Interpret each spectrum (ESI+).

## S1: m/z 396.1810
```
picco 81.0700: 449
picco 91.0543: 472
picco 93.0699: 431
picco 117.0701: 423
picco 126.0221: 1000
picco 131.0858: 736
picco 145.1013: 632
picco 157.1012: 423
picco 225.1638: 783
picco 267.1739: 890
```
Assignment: Candidate ion formulas, none certain: C20H30NO5S+, score 0.13. By mass alone: 157.1012 C12H13+, 145.1013 C11H13+, 131.0858 C10H11+, 117.0701 C9H9+, 93.0699 C7H9+, 91.0543 C7H7+, 81.0700 C6H9+. Eluted at 4.2 min.

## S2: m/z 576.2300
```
picco 126.0222: 1000 (C2H8NO3S+)
picco 157.1016: 211 (C12H13+)
picco 159.1170: 240 (C12H15+)
picco 208.0641: 218 (C7H14NO4S+)
picco 335.2368: 666 (C24H31O+)
picco 336.2398: 209
picco 353.2477: 650 (C24H33O2+)
picco 460.2518: 285 (C22H38NO9+)
picco 478.2627: 762 (C26H40NO5S+ loss of H2O4S)
picco 479.2668: 263
```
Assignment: Best ion formula, uncertain: C26H42NO9S2+. Class: Steroids and steroid derivatives. (p = 0.85). Eluted at 4.2 min.

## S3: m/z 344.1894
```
picco 81.0700: 363 (C6H9+)
picco 95.0856: 475 (C7H11+)
picco 126.0223: 248 (C2H8NO3S+)
picco 155.1431: 444 (C10H19O+)
picco 177.1301: 445 (C9H21OS+)
picco 219.1387: 265 (C14H19O2+)
picco 222.1853: 869 (C14H24NO+)
picco 223.1720: 325
picco 239.1463: 1000 (C14H23OS+)
picco 344.1894: 782 (precursor)
```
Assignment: Ion C17H30NO4S+, likely [M+H]+ of C17H29NO4S; structure open. (p = 0.70). Eluted at 4.2 min.

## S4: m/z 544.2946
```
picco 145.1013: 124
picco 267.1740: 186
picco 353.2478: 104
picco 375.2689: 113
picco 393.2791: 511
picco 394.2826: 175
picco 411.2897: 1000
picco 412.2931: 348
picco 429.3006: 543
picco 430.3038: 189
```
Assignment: Ion formula C27H46NO8S+; adduct and structure open. Eluted at 4.3 min.

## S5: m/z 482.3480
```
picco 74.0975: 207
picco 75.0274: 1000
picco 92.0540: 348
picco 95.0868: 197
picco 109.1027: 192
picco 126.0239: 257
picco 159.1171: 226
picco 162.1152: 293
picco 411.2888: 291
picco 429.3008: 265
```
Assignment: By mass alone: 159.1171 C12H15+, 95.0868 C7H11+, 74.0975 C4H12N+. Eluted at 4.3 min.

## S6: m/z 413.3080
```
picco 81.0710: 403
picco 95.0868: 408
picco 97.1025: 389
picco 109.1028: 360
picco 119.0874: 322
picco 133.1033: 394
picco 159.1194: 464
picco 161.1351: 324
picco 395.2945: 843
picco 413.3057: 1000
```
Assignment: Best ion formula, uncertain: C27H41O3+. This scan alone may not settle the call. Some main peaks are unassigned, so the spectrum may be mixed. Eluted at 4.4 min.

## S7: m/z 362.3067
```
picco 58.0656: 184 (C3H8N+)
picco 91.0543: 517 (C7H7+)
picco 92.0575: 35
picco 270.2424: 249 (C16H32NO2+ loss of C7H8)
picco 271.2455: 51
picco 362.3055: 1000 (precursor)
```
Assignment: [M]+ of C23H40NO2; probably C[N+](C)(CCCCCCCCCCCCCC(=O)O)Cc1ccccc1 or a near isomer. Class: Benzene and substituted derivatives. (p = 0.77). Eluted at 4.4 min.
Candidates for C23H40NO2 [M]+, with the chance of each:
- C[N+](C)(CCCCCCCCCCCCCC(=O)O)Cc1ccccc1: 77%
- other: 23%

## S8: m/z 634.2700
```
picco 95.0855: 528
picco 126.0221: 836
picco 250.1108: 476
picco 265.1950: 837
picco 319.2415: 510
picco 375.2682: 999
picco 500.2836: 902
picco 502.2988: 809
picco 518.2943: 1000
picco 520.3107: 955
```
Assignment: By mass alone: 95.0855 C7H11+. Eluted at 4.4 min.

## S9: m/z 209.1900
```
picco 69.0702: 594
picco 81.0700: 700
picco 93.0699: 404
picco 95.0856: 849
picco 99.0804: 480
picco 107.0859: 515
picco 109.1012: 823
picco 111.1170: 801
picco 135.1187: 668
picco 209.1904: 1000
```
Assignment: By mass alone: 111.1170 C8H15+, 109.1012 C8H13+, 107.0859 C8H11+, 95.0856 C7H11+, 93.0699 C7H9+, 81.0700 C6H9+, 69.0702 C5H9+. Eluted at 4.5 min.

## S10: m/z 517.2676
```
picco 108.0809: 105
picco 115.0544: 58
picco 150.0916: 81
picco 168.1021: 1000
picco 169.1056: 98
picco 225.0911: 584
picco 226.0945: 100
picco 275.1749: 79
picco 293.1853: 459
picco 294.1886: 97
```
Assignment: By mass alone: 115.0544 C9H7+, 108.0809 C7H10N+. Eluted at 4.5 min.

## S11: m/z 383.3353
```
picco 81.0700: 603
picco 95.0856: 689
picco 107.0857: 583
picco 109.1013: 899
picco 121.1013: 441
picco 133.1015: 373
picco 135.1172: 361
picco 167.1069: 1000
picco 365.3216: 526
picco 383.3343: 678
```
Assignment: Candidate ion formulas, none certain: C21H43N4O2+, score 0.50. The first would be C21H42N4O2 as [M+H]+. Assuming C21H43N4O2+: main product ions: 167.1069 C10H15O2+, 135.1172 C10H15+, 133.1015 C10H13+, 121.1013 C9H13+, 109.1013 C8H13+, 107.0857 C8H11+, 95.0856 C7H11+, 81.0700 C6H9+. Eluted at 4.5 min.

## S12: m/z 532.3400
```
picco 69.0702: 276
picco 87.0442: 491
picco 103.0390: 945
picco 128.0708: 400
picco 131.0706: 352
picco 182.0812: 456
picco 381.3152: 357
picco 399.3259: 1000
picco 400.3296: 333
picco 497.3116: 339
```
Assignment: By mass alone: 103.0390 C4H7O3+, 87.0442 C4H7O2+, 69.0702 C5H9+. Eluted at 4.5 min.

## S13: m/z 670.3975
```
picco 126.0222: 1000 (C2H8NO3S+)
picco 159.1169: 104 (C12H15+)
picco 161.1349: 70 (C9H21S+)
picco 208.0640: 54 (C7H14NO4S+)
picco 319.2419: 77 (C24H31+)
picco 337.2522: 165 (C24H33O+)
picco 355.2628: 109 (C24H35O2+)
picco 462.2675: 202
picco 480.2786: 282 (C26H42NO5S+)
picco 481.2813: 102
```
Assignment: Best ion formula, uncertain: C35H60NO9S+. (p = 0.72). Eluted at 4.6 min.

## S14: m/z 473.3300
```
picco 81.0701: 382 (C6H9+)
picco 95.0856: 486 (C7H11+)
picco 109.1013: 363 (C8H13+)
picco 135.1171: 456 (C10H15+)
picco 145.1018: 355 (C11H13+)
picco 147.1172: 345 (C11H15+)
picco 149.0962: 1000 (C10H13O+)
picco 159.1167: 382 (C12H15+)
picco 185.1330: 453 (C14H17+)
picco 187.1482: 450 (C14H19+)
```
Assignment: Ion C29H45O5+, likely [M+H]+ of C29H44O5; structure open. (p = 0.86). Eluted at 4.6 min.

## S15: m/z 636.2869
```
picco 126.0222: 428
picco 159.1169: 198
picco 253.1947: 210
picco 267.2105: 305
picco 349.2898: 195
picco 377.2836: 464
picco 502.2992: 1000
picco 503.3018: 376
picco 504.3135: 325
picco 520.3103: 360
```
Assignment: By mass alone: 159.1169 C12H15+. Eluted at 4.6 min.

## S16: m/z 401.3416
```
picco 81.0701: 488 (C6H9+)
picco 95.0856: 353 (C7H11+)
picco 109.1013: 230 (C8H13+)
picco 145.1015: 241 (C11H13+)
picco 159.1169: 256 (C12H15+)
picco 213.1642: 201 (C16H21+)
picco 255.2105: 334 (C19H27+)
picco 383.3316: 1000 (C27H43O+ loss of H2O)
picco 384.3349: 416
picco 401.3434: 294 (precursor)
```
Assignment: [M+H-2H2O]+ of C27H48O4; probably 5beta-cholestane-3alpha,7alpha,12alpha,26-tetrol, CC(CO)CCCC(C)C1CCC2C3C(O)CC4CC(O)CCC4(C)C3CC(O)C12C or a near isomer. Class: Steroids and steroid derivatives. (p = 0.78). Eluted at 4.7 min.
Candidates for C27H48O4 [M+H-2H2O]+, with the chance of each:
- 5beta-cholestane-3alpha,7alpha,12alpha,26-tetrol, CC(CO)CCCC(C)C1CCC2C3C(O)CC4CC(O)CCC4(C)C3CC(O)C12C: 18%
- other: 82%

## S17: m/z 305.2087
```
picco 81.0701: 40 (C6H9+)
picco 93.0709: 41 (C7H9+)
picco 95.0856: 78 (C7H11+)
picco 109.1026: 51
picco 123.1170: 61 (C9H15+)
picco 149.0963: 1000 (C10H13O+)
picco 150.1017: 111
picco 151.0756: 396 (C9H11O2+)
picco 180.1046: 78
picco 191.1072: 86 (C12H15O2+)
```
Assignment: Ion C19H29O3+, likely [M+H]+ of C19H28O3; structure open. (p = 0.71). Eluted at 4.7 min.

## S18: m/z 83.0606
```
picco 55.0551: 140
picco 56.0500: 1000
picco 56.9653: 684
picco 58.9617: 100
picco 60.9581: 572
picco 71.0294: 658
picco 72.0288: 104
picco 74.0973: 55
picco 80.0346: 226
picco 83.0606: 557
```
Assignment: Ion formula C4H7N2+; adduct and structure open. This scan alone may not settle the call. Some main peaks are unassigned, so the spectrum may be mixed. Eluted at 4.7 min.

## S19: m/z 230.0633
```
picco 58.0660: 34
picco 69.0706: 14
picco 72.0813: 23
picco 81.0704: 11
picco 86.0973: 33
picco 95.0863: 14
picco 119.0866: 12
picco 169.0539: 11
picco 202.0325: 124 (C11H8NOS+ loss of C2H4)
picco 230.0635: 1000 (precursor)
```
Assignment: Ion C13H12NOS+, likely [M+H]+ of C13H11NOS; structure open. (p = 0.76). Eluted at 4.7 min.
Candidates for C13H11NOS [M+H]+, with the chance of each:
- CCN1C(=O)c2cccc3c(S)ccc1c23 (in silico): 19%
- other: 81%

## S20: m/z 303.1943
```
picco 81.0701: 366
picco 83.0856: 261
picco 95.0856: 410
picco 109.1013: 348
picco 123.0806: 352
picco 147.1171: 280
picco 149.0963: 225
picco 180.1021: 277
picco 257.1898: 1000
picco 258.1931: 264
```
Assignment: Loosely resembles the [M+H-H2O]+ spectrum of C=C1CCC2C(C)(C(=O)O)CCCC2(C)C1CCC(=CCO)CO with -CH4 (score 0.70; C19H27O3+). Candidate ion formulas, none certain: C19H27O3+, score 0.70. Assuming C19H27O3+: peaks explained: 257.1898 C18H25O+, 149.0963 C10H13O+, 147.1171 C11H15+, 123.0806 C8H11O+, 109.1013 C8H13+, 95.0856 C7H11+, 83.0856 C6H11+, 81.0701 C6H9+. Mass differences fit CH2O2 to 257.1898. Eluted at 4.8 min.

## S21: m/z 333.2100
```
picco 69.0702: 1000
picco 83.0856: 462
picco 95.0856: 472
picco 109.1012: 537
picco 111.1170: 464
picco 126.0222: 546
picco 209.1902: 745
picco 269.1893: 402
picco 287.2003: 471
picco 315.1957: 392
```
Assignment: By mass alone: 111.1170 C8H15+, 109.1012 C8H13+, 95.0856 C7H11+, 83.0856 C6H11+, 69.0702 C5H9+. Eluted at 4.9 min.

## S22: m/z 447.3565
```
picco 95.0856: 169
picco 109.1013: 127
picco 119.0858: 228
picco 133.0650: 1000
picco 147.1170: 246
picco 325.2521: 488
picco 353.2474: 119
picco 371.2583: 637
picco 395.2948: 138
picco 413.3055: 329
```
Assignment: By mass alone: 147.1170 C11H15+, 119.0858 C9H11+, 109.1013 C8H13+, 95.0856 C7H11+. Eluted at 4.9 min.

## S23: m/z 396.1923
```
picco 119.0857: 203 (C9H11+)
picco 304.1433: 61 (C19H18N3O+ loss of C3H8O3)
picco 318.1593: 46 (C20H20N3O+ loss of C2H6O3)
picco 319.1669: 96 (C17H23N2O4+ loss of C5H3N)
picco 378.1814: 1000 (C22H24N3O3+ loss of H2O)
picco 379.1846: 289
picco 380.1899: 46
```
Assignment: Best ion formula, uncertain: C22H26N3O4+. (p = 0.59). Eluted at 4.9 min.

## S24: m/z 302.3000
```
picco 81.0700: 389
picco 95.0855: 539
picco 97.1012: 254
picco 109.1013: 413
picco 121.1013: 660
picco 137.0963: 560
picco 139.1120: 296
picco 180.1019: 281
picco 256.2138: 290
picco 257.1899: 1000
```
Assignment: By mass alone: 97.1012 C7H13+, 95.0855 C7H11+, 81.0700 C6H9+. Eluted at 4.9 min.

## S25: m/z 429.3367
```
picco 95.0855: 494 (C7H11+)
picco 107.0856: 473 (C8H11+)
picco 119.0856: 701 (C9H11+)
picco 133.0651: 1000 (C9H9O+)
picco 145.1014: 345 (C11H13+)
picco 159.1168: 388 (C12H15+)
picco 411.3274: 876 (C28H43O2+ loss of H2O)
picco 412.3311: 347
picco 413.3048: 590 (C27H41O3+ loss of CH4)
picco 429.3389: 433 (precursor)
```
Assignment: Ion formula C28H45O3+; adduct and structure open. This scan alone may not settle the call. (p = 0.96). Eluted at 4.9 min.

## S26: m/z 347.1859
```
picco 69.0707: 158 (C5H9+)
picco 81.0699: 240 (C6H9+)
picco 95.0855: 283 (C7H11+)
picco 107.0866: 154 (C8H11+)
picco 109.1013: 196 (C8H13+)
picco 126.0221: 171
picco 219.1015: 671 (C13H15O3+)
picco 231.1019: 313 (C14H15O3+)
picco 301.1808: 191 (C19H25O3+ loss of CH2O2)
picco 347.1856: 1000 (precursor)
```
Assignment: Ion C20H27O5+, likely [M+H]+ of C20H26O5; structure open. (p = 0.71). Eluted at 4.9 min.

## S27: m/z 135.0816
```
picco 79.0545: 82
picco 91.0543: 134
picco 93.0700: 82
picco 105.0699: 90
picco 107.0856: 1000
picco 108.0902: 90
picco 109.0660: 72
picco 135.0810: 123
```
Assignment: Mass differences fit CO to 107.0856. By mass alone: 109.0660 C7H9O+, 107.0856 C8H11+, 105.0699 C8H9+, 93.0700 C7H9+, 91.0543 C7H7+, 79.0545 C6H7+. Eluted at 4.9 min.

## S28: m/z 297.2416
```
picco 71.0859: 460 (C5H11+)
picco 81.0701: 666 (C6H9+)
picco 95.0856: 678 (C7H11+)
picco 99.0805: 444 (C6H11O+)
picco 107.0856: 479 (C8H11+)
picco 109.1013: 432 (C8H13+)
picco 145.1015: 501 (C11H13+)
picco 159.1167: 418 (C12H15+)
picco 253.1950: 1000
picco 279.2357: 631
```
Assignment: Ion formula C18H33O3+; adduct and structure open. (p = 1.00). Eluted at 4.9 min.

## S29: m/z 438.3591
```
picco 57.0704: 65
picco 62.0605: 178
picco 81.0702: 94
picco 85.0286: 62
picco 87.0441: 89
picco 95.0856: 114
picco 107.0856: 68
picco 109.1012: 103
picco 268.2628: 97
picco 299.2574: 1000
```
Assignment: Candidate ion formulas, none certain: C26H48NO4+, score 0.78. Assuming C26H48NO4+: fragments: 299.2574 C18H35O3+, 268.2628 C17H34NO+, 109.1012 C8H13+, 107.0856 C8H11+, 95.0856 C7H11+, 87.0441 C4H7O2+, 85.0286 C4H5O2+, 81.0702 C6H9+, 62.0605 C2H8NO+, 57.0704 C4H9+. Eluted at 5.0 min.

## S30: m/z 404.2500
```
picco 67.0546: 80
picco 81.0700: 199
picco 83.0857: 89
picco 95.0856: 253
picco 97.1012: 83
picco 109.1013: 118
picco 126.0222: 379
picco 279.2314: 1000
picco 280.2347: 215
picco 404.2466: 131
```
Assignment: By mass alone: 109.1013 C8H13+, 97.1012 C7H13+, 95.0856 C7H11+, 83.0857 C6H11+, 81.0700 C6H9+, 67.0546 C5H7+. Eluted at 5.0 min.

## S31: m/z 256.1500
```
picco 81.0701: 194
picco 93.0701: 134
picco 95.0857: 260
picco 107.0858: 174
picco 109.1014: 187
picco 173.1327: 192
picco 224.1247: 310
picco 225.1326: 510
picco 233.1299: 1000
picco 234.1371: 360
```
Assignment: Mass differences fit CH4O to 224.1247. By mass alone: 109.1014 C8H13+, 107.0858 C8H11+, 93.0701 C7H9+, 81.0701 C6H9+. Eluted at 5.1 min.

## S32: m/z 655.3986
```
picco 126.0223: 55
picco 321.1464: 50
picco 321.1822: 1000 (C20H26NaO2+)
picco 322.1852: 235
picco 339.1932: 740 (C20H28NaO3+)
picco 339.2506: 94 (C18H36NaO4+)
picco 340.1969: 188
picco 504.3153: 96
picco 522.3286: 57
```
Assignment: Best ion formula, uncertain: C40H56NaO6+. (p = 0.75). Eluted at 5.1 min.

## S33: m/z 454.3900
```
picco 81.0701: 123 (C6H9+)
picco 95.0856: 157 (C7H11+)
picco 107.0857: 93 (C8H11+)
picco 145.1013: 104 (C11H13+)
picco 159.1168: 105 (C12H15+)
picco 313.2732: 181 (C19H37O3+)
picco 383.3310: 1000 (C27H43O+ loss of H9NO3)
picco 384.3344: 364
picco 401.3418: 500 (C27H45O2+ loss of 2 H2O + NH3)
picco 402.3453: 173
```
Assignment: Tentatively 5beta-cholestane-3alpha,7alpha,12alpha,26-tetrol, CC(CO)CCCC(C)C1CCC2C3C(O)CC4CC(O)CCC4(C)C3CC(O)C12C or a related isomer (C27H48O4, [M+NH4]+). Class: Steroids and steroid derivatives. (p = 0.59). Eluted at 5.2 min.
Candidates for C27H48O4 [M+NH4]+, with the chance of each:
- 5beta-cholestane-3alpha,7alpha,12alpha,26-tetrol, CC(CO)CCCC(C)C1CCC2C3C(O)CC4CC(O)CCC4(C)C3CC(O)C12C: 11%
- other: 89%

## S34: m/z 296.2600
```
picco 60.0449: 46 (C2H6NO+)
picco 67.0546: 42 (C5H7+)
picco 81.0700: 63 (C6H9+)
picco 82.0653: 57 (C5H8N+)
picco 95.0855: 61 (C7H11+)
picco 121.1013: 52 (C9H13+)
picco 224.2374: 101 (C15H30N+ loss of C3H4O2)
picco 236.2373: 1000 (C16H30N+ loss of C2H4O2)
picco 237.2408: 205
picco 278.2472: 57 (C18H32NO+ loss of H2O)
```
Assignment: Probably Cer 18:1;O2, C18H35NO3, as [M+H-H2O]+. (p = 0.85). Eluted at 5.2 min.

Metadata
Organism: Mus musculus
Acquired on: Q Exactive
Method: RPLC positive mode Q Exactive
Medium: high-fat diet
Health: healthy
Time: age 10.5 weeks
Treatment: air (control)
Material: feces
Genotype: Ldlr knockout
Project: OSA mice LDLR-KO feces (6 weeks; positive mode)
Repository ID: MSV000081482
